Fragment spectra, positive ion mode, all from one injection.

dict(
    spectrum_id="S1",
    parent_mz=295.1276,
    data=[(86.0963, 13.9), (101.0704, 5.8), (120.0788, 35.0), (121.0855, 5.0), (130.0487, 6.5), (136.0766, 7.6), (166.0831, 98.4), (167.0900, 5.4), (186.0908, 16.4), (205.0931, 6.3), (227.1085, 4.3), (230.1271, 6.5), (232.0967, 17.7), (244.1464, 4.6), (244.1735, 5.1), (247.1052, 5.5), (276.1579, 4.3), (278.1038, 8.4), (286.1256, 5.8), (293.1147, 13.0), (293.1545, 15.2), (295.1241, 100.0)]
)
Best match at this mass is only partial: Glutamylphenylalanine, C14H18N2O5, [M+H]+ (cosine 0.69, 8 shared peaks). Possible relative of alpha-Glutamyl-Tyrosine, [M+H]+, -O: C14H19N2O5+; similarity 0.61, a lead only. Ranked ion formulas (unconfirmed): C14H19N2O5+ 0.57. Top candidate: [M+H]+ of C14H18N2O5. Under C14H19N2O5+: main product ions: 278.1038 C14H16NO5+, 247.1052 C13H15N2O3+, 232.0967 C13H14NO3+, 186.0908 C12H12NO+, 167.0900 C6H15O5+, 136.0766 C8H10NO+, 130.0487 C5H8NO3+, 121.0855 C5H13O3+, 120.0788 C8H10N+, 101.0704 C4H9N2O+, 86.0963 C5H12N+. It comes off at 93 s.

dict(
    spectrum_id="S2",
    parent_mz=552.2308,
    data=[(136.0749, 14.3, "C8H10NO+"), (137.0756, 2.1), (159.0740, 3.2), (187.0751, 5.2, "C12H11O2+"), (203.1004, 100.0), (204.1042, 6.8), (235.1078, 2.8), (244.1280, 12.6, "C10H18N3O4+"), (245.1207, 2.1), (247.1188, 2.5), (293.1055, 2.7), (305.1079, 3.4), (324.1758, 2.0), (350.0917, 3.8), (350.1235, 5.4, "C17H20NO7+"), (366.1639, 3.8), (377.1831, 2.1), (414.2366, 4.2), (428.2500, 2.7), (447.1848, 2.3), (549.2764, 3.5), (552.2291, 19.9, "C24H34N5O10+ precursor")]
)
Ion C24H34N5O10+, likely [M+H]+ of C24H33N5O10; structure open. Likely class: Polypeptides. This scan alone may not settle the call. It comes off at 93 s.
Ranked candidates for C24H33N5O10 [M+H]+: CC(NC(=O)C(N)CC(=O)O)C(=O)NC(Cc1ccc(O)cc1)C(=O)N1CCCC1C(=O)NC(CO)C(=O)O, p=0.49; other, p=0.51

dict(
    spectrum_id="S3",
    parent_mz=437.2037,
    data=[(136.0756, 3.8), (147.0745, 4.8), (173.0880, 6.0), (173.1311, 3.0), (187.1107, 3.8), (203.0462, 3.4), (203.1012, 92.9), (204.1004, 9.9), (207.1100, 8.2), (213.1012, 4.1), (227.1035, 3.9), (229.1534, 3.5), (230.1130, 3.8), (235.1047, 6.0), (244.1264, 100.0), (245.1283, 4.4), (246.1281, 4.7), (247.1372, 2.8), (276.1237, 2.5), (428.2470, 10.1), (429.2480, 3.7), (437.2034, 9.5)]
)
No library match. Ranked ion formulas (unconfirmed): C25H29N2O5+ 0.09. It comes off at 93 s.

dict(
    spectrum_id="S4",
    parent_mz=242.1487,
    data=[(84.0462, 2.8), (84.0851, 3.0), (101.1083, 2.3), (110.0731, 2.4), (116.0338, 2.9), (121.0688, 2.8), (129.0634, 3.1), (129.1012, 2.3), (147.0746, 10.4, "C5H11N2O3+ loss of C6H9N"), (169.1207, 2.9), (170.1149, 2.4), (181.0983, 2.4), (195.1185, 3.3), (197.1278, 55.5, "C10H17N2O2+ loss of CH3NO"), (198.1264, 8.9), (201.1226, 2.5), (215.1190, 2.7), (215.1437, 3.6), (225.1216, 100.0, "C11H17N2O3+ loss of NH3"), (226.1225, 17.2), (234.1289, 2.6), (242.1473, 45.9, "C11H20N3O3+ precursor")]
)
Tentatively CC(C)CC1NC(=O)C(CCC(N)=O)NC1=O or a related isomer (C11H19N3O3, [M+H]+). Likely class: Carboxylic acids and derivatives. It comes off at 94 s.
Ranked candidates for C11H19N3O3 [M+H]+: CC(C)CC1NC(=O)C(CCC(N)=O)NC1=O, p=0.69; other, p=0.31

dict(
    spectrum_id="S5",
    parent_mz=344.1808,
    data=[(84.0785, 15.3), (86.0953, 89.0, "C5H12N+"), (87.0983, 12.2), (116.0723, 21.8, "C5H10NO2+"), (118.0809, 14.1), (129.1014, 34.2, "C6H13N2O+"), (130.0865, 15.1, "C6H12NO2+"), (134.0438, 15.4, "C4H8NO4+"), (147.1119, 17.2, "C6H15N2O2+ loss of C9H11NO4"), (173.1267, 54.7, "C8H17N2O2+ loss of C7H9NO4"), (183.1070, 21.9), (187.1145, 19.9), (187.1414, 54.8), (201.1201, 54.1), (215.1037, 13.2, "C9H15N2O4+ loss of C6H11NO2"), (215.1369, 69.8, "C10H19N2O3+ loss of C5H7NO3"), (216.1338, 12.1, "C9H18N3O3+ loss of C6H8O3"), (227.1002, 45.0, "C10H15N2O4+ loss of C5H11NO2"), (229.1166, 62.3, "C10H17N2O4+ loss of C5H9NO2"), (244.1267, 20.5, "C10H18N3O4+ loss of C5H8O2"), (262.1400, 90.4, "C10H20N3O5+ loss of C5H6O"), (344.1789, 100.0, "C15H26N3O6+ precursor")]
)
Ion C15H26N3O6+, likely [M+H]+ of C15H25N3O6; structure open. This scan alone may not settle the call. It comes off at 94 s.

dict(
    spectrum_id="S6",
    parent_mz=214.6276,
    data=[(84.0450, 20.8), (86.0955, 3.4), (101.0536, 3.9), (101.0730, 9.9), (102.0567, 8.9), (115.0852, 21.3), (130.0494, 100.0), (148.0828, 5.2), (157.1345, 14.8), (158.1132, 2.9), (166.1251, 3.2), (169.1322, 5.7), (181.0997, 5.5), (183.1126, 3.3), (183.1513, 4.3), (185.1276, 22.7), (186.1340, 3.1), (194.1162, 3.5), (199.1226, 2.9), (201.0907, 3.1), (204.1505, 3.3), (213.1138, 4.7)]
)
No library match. No confident formula. It comes off at 97 s.

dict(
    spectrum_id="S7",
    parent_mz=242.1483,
    data=[(86.0984, 5.5), (121.0666, 2.0), (129.0685, 3.8), (147.0767, 5.4, "C5H11N2O3+ loss of C6H9N"), (169.1334, 2.9), (195.0760, 2.6), (197.1256, 49.5), (225.1217, 100.0, "C11H17N2O3+ loss of NH3"), (226.1222, 12.6), (227.1067, 3.2), (242.1468, 23.0, "C11H20N3O3+ precursor")]
)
Ion C11H20N3O3+, likely [M+H]+ of C11H19N3O3; structure open. This scan alone may not settle the call. It comes off at 97 s.

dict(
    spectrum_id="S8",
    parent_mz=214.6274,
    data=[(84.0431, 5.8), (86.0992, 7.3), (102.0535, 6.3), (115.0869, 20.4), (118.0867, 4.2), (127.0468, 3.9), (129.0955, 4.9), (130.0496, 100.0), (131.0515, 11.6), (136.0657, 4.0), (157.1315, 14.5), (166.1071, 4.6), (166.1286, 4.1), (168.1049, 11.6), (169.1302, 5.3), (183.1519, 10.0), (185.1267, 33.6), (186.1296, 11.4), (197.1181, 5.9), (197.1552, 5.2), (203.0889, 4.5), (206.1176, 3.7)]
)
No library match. No confident formula. It comes off at 98 s.

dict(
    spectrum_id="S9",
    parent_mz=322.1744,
    data=[(84.0819, 3.2), (86.0957, 2.5), (116.0689, 3.1), (120.0803, 28.9, "C8H10N+"), (121.0830, 2.9), (166.0917, 2.4), (173.1213, 2.3), (201.1228, 2.5), (203.0830, 2.4), (209.0938, 2.4), (217.1339, 3.4), (219.1471, 71.7, "C13H19N2O+ loss of C3H5NO3"), (220.1492, 7.5), (223.1073, 60.5, "C11H15N2O3+ loss of C5H9NO"), (224.1056, 5.9, "C15H14NO+ loss of CH10N2O3"), (244.1438, 2.3), (247.1429, 100.0, "C14H19N2O2+ loss of C2H5NO2"), (248.1451, 12.5), (253.0891, 2.5), (314.1218, 2.4), (320.1724, 2.4), (322.1738, 34.4, "C16H24N3O4+ precursor")]
)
[M+H]+ of C16H23N3O4; probably Val-Phe-Gly, CC(C)C(N)C(=O)NC(Cc1ccccc1)C(=O)NCC(=O)O or a near isomer. It comes off at 98 s.
Ranked candidates for C16H23N3O4 [M+H]+: Val-Phe-Gly, CC(C)C(N)C(=O)NC(Cc1ccccc1)C(=O)NCC(=O)O, p=0.76; other, p=0.24

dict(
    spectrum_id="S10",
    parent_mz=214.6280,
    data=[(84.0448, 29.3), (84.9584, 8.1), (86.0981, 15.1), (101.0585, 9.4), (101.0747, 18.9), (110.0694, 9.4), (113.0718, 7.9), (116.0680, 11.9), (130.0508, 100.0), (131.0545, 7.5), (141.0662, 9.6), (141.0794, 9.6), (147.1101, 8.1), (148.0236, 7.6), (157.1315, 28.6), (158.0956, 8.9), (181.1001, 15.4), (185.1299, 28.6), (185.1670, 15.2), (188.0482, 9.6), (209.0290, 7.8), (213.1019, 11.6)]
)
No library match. No confident formula. It comes off at 99 s.

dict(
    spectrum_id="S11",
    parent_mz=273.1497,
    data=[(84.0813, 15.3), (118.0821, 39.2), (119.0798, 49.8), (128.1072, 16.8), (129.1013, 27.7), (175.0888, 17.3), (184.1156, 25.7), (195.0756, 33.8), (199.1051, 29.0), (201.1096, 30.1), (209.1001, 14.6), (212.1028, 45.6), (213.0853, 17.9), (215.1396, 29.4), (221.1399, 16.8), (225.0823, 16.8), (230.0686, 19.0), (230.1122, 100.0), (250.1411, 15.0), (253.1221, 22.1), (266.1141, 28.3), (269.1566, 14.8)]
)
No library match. No confident formula. Low-mass fragments fit 119.0798 C4H11N2O2+, 84.0813 C5H10N+. It comes off at 103 s.

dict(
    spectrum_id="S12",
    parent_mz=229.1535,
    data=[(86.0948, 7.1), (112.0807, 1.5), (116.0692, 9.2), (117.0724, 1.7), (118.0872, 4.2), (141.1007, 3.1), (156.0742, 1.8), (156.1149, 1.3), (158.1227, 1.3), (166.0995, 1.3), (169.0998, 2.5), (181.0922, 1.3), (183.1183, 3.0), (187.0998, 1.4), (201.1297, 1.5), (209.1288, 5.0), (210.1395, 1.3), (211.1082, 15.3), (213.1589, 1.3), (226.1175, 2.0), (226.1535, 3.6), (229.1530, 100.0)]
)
The ion is C11H21N2O3+. This scan alone may not settle the call. It comes off at 104 s.

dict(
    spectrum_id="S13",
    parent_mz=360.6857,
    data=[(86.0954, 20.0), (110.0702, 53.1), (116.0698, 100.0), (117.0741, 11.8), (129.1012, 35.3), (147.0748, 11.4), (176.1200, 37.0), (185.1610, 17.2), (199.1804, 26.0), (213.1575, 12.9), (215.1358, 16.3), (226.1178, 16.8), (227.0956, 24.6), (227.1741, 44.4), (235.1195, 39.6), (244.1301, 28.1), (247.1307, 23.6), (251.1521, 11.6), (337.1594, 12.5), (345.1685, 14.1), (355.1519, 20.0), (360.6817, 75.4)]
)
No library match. No confident formula. Low-mass fragments fit 147.0748 C5H11N2O3+, 116.0698 C5H10NO2+, 86.0954 C5H12N+. It comes off at 104 s.

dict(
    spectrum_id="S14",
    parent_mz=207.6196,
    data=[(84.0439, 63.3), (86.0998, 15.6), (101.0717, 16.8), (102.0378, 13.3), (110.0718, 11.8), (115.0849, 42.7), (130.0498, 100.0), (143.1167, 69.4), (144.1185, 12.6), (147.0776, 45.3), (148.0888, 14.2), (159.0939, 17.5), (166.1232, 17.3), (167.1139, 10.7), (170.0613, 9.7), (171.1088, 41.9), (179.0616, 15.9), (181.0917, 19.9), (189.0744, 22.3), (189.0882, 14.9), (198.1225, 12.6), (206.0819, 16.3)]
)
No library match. No confident formula. It comes off at 104 s.

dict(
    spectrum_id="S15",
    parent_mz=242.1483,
    data=[(84.0745, 2.1), (129.1032, 3.6), (130.0539, 2.5), (169.1368, 2.7), (197.1279, 34.0, "C10H17N2O2+ loss of CH3NO"), (198.1311, 4.4), (225.0643, 3.5), (225.1223, 100.0, "C11H17N2O3+ loss of NH3"), (226.1276, 11.9), (242.1491, 34.4, "C11H20N3O3+ precursor")]
)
[M+H]+ of C11H19N3O3; probably CC(C)CC1NC(=O)C(CCC(N)=O)NC1=O or a near isomer. It comes off at 106 s.
Ranked candidates for C11H19N3O3 [M+H]+: CC(C)CC1NC(=O)C(CCC(N)=O)NC1=O, p=0.71; other, p=0.29

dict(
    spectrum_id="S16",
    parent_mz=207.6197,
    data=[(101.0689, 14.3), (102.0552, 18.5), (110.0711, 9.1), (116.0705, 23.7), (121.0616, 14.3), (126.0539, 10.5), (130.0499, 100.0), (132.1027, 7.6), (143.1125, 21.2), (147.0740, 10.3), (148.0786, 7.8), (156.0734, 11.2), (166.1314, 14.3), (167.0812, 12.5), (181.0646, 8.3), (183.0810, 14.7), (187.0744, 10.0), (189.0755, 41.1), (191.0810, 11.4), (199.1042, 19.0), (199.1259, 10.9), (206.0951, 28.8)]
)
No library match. No confident formula. It comes off at 106 s.

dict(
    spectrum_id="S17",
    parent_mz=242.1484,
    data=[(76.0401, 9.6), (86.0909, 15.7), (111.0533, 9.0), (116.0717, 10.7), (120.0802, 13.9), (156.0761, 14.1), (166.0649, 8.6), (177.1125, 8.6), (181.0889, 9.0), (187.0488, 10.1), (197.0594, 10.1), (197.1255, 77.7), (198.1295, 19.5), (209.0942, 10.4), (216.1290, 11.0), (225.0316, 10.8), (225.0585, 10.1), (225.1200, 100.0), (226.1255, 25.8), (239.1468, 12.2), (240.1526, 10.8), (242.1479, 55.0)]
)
The ion is C11H20N3O3+. This scan alone may not settle the call. Much of the strong signal is not assigned to this ion. It comes off at 108 s.

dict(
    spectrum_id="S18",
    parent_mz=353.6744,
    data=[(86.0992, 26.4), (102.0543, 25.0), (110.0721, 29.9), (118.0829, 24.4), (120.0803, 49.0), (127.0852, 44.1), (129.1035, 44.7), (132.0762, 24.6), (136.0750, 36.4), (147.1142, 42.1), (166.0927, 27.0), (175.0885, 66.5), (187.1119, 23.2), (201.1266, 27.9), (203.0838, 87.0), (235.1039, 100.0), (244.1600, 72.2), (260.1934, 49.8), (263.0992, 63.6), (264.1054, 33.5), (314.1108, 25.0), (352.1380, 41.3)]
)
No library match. No confident formula. Low-mass fragments fit 102.0543 C4H8NO2+. It comes off at 113 s.

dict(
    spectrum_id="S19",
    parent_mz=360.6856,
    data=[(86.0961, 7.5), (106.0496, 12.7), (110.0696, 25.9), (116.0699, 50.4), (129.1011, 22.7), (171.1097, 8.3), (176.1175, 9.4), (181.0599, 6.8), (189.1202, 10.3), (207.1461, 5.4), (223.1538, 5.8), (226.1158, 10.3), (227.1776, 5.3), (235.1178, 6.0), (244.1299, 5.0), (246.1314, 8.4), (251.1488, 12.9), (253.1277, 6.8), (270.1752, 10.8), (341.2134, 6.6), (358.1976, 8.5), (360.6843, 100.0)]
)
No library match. No confident formula. Low-mass fragments fit 116.0699 C5H10NO2+, 86.0961 C5H12N+. It comes off at 116 s.

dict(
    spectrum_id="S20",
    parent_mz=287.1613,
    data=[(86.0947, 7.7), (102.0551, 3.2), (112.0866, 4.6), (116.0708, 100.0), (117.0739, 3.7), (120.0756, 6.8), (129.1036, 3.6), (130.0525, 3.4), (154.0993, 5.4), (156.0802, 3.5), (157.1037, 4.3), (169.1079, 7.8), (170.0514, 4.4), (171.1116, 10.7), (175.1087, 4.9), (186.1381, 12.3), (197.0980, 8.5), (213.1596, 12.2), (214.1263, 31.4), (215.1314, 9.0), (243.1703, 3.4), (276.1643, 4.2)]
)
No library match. No confident formula. Precursor loses C2H2O3 to 213.1596. Low-mass fragments fit 116.0708 C5H10NO2+, 86.0947 C5H12N+. It comes off at 137 s.

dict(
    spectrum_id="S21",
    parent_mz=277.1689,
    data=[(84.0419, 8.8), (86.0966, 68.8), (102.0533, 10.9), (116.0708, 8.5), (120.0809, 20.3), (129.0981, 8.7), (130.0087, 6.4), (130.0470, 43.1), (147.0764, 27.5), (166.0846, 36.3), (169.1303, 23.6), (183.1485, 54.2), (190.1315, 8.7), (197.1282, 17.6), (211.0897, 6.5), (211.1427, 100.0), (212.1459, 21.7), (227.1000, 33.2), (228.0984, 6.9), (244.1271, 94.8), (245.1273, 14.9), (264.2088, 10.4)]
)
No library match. No confident formula. Low-mass fragments fit 116.0708 C5H10NO2+, 102.0533 C4H8NO2+, 86.0966 C5H12N+. It comes off at 143 s.

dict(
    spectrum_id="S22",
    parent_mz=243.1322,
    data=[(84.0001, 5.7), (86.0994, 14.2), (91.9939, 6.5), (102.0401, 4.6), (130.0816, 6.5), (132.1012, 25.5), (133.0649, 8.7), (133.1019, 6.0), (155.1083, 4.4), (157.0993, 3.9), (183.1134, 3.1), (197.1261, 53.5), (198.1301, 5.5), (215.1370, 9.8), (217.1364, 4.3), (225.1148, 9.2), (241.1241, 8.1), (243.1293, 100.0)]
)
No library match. Ranked ion formulas (unconfirmed): C11H19N2O4+ 0.69. Top candidate: [M+H]+ of C11H18N2O4. Under C11H19N2O4+: fragment formulas: 215.1370 C10H19N2O3+, 197.1261 C10H17N2O2+, 183.1134 C9H15N2O2+, 155.1083 C9H15O2+, 133.0649 C9H9O+, 132.1012 C6H14NO2+. Precursor loses CO to 215.1370, CH2O2 to 197.1261. It comes off at 144 s.

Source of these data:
Sample origin: Staphylococcus capitis
MS platform: maXis
Preparation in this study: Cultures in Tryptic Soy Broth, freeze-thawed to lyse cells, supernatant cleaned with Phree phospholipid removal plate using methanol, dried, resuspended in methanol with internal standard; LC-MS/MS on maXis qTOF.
Material: bacterial culture supernatant extract
Setting: healthy human skin isolate
Extract: methanol
Medium: Tryptic Soy Broth
Data set: Staphylococcus healthy skin isolates
